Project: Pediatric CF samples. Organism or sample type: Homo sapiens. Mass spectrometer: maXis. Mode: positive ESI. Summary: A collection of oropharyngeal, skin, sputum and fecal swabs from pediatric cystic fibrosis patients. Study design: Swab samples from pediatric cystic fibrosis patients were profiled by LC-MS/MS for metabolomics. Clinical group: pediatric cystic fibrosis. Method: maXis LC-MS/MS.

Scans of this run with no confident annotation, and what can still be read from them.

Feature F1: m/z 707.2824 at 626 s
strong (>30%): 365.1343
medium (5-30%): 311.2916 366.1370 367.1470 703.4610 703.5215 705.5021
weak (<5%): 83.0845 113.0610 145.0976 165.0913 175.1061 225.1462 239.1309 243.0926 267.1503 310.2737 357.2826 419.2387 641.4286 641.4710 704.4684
Tentative composition C40H44NaO10+. This scan alone may not settle the call.
Peaks:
165.0913 = C10H13O2+
365.1343 = C20H22NaO5+
367.1470 = C29H19+

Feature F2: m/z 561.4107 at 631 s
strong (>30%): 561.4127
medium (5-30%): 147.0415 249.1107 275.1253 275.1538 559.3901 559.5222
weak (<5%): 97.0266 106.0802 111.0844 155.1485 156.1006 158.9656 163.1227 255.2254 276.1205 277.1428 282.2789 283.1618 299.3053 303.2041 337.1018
Tentative composition C34H57O6+. This scan alone may not settle the call.

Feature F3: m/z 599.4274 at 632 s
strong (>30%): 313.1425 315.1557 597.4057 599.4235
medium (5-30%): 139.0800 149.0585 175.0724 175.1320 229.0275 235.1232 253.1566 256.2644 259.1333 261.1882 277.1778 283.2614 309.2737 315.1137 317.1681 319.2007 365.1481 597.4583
Not annotated.

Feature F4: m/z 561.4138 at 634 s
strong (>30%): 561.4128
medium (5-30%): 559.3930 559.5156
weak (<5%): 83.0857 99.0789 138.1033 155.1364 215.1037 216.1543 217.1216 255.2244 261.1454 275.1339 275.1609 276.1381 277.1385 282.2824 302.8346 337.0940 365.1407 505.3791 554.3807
Tentative composition C34H57O6+. This scan alone may not settle the call.

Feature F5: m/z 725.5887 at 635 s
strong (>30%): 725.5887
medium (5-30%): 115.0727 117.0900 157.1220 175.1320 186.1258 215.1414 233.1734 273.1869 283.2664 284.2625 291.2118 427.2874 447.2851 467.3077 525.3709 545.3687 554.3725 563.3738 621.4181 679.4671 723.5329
Tentative composition C43H81O8+.

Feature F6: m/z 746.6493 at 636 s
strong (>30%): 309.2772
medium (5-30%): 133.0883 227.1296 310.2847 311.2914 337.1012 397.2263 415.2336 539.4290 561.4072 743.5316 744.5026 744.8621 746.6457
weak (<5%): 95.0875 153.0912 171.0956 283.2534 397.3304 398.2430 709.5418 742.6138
Tentative composition C43H88NO8+. This ion alone may not settle the call.
Peaks:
153.0912 = C9H13O2+
309.2772 = C20H37O2+
397.3304 = C24H45O4+
746.6457 = precursor

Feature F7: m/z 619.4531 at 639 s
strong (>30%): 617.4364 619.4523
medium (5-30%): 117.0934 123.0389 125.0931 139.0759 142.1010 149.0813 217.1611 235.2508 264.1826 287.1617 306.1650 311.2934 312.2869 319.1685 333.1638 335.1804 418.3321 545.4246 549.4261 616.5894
Tentative composition C35H64NaO7+.

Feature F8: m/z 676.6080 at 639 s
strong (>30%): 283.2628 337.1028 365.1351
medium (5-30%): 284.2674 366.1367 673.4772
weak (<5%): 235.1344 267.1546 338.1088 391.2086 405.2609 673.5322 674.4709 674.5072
Tentative composition C39H82NO7+.

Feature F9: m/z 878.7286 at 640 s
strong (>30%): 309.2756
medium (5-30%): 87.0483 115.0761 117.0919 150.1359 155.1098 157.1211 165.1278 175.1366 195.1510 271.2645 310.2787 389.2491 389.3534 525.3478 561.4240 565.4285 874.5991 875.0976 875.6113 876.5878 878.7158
Small ions: 165.1278 C11H17O+.

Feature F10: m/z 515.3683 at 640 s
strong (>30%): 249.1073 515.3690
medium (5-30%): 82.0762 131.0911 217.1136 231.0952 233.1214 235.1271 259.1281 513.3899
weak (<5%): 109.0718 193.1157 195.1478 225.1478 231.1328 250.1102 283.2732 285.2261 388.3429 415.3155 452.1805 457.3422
Tentative composition C30H52NaO5+. This scan alone may not settle the call.

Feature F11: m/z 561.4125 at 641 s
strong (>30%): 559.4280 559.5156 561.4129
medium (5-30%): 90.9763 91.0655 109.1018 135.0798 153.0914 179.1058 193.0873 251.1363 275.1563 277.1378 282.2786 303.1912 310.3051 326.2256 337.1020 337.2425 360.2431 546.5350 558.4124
Tentative composition C34H57O6+. This scan alone may not settle the call.

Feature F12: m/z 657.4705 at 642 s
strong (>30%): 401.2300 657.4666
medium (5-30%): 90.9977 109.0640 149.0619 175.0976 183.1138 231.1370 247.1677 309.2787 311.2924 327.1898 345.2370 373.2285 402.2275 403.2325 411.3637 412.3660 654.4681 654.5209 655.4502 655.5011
Tentative composition C40H65O7+. This scan alone may not settle the call.
Peaks:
109.0640 = C7H9O+
231.1370 = C15H19O2+
247.1677 = C16H23O2+
309.2787 = C20H37O2+
311.2924 = C20H39O2+
401.2300 = C24H33O5+
657.4666 = precursor

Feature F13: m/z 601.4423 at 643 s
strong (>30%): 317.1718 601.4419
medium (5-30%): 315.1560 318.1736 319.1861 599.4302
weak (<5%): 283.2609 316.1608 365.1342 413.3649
Tentative composition C37H61O6+. This scan alone may not settle the call.

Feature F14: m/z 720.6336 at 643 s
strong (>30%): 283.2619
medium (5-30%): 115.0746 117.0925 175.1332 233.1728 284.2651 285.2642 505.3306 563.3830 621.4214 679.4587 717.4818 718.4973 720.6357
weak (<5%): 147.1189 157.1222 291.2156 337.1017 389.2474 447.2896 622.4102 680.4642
Tentative composition C41H86NO8+.
Peaks:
115.0746 = C6H11O2+
175.1332 = C9H19O3+
283.2619 = C18H35O2+
720.6357 = precursor

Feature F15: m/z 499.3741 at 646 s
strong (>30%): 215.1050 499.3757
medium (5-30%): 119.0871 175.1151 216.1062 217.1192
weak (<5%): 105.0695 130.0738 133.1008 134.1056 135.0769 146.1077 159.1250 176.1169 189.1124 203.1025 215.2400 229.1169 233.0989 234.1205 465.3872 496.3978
Tentative composition C30H52NaO4+. This scan alone may not settle the call.
Peaks:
215.1050 = C14H15O2+
217.1192 = C12H18NaO2+
499.3757 = precursor
Chance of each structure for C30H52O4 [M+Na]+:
Panaxatriol, CC1(C)CCCC(C)(C2CCC3(C)C2C(O)CC2C4(C)CCC(O)C(C)(C)C4C(O)CC23C)O1 (0.18)
CC(C)(O)C1CCC(C)(C2CCC3(C)C2C(O)CC2C4(C)CCC(O)C(C)(C)C4CCC23C)O1 (0.04)
something else (0.78)
